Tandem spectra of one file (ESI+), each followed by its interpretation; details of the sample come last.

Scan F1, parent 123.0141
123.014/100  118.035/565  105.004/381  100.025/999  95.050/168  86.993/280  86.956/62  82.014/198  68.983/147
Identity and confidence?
Reads as magnesium adduct ion (MgC2H6NO2Na+). This scan alone may not settle the call. Eluted at 0.7 min.

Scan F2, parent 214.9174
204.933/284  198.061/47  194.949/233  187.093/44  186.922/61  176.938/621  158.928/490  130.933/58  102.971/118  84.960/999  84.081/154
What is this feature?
Reads as inorganic or metal-containing ion. Eluted at 0.7 min.

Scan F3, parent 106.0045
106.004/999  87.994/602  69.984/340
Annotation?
Losses from the precursor: H2O to 87.994, 2 H2O to 69.984. No formula scored well. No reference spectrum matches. Eluted at 0.7 min.

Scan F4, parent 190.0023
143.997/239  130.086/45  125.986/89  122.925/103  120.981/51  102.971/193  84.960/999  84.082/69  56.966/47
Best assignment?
Reads as inorganic or metal-containing ion. Eluted at 0.7 min.

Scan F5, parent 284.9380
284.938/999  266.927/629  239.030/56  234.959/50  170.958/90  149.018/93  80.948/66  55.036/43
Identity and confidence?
Reads as inorganic or metal-containing ion. Eluted at 0.7 min.

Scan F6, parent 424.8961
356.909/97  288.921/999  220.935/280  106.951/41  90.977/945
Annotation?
Reads as inorganic or metal-containing ion. Eluted at 0.8 min.

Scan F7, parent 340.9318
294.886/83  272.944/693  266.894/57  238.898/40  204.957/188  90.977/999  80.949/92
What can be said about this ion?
Reads as inorganic or metal-containing ion. Eluted at 0.8 min.

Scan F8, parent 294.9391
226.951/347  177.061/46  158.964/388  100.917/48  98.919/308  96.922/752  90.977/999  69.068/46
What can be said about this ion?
Reads as inorganic or metal-containing ion. Eluted at 0.8 min.

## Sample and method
Sample origin: Homo sapiens
Study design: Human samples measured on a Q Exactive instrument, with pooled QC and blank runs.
Method: Q Exactive
Dataset: data grenoble-08-06-2020-blabla
Keywords: chu
Repository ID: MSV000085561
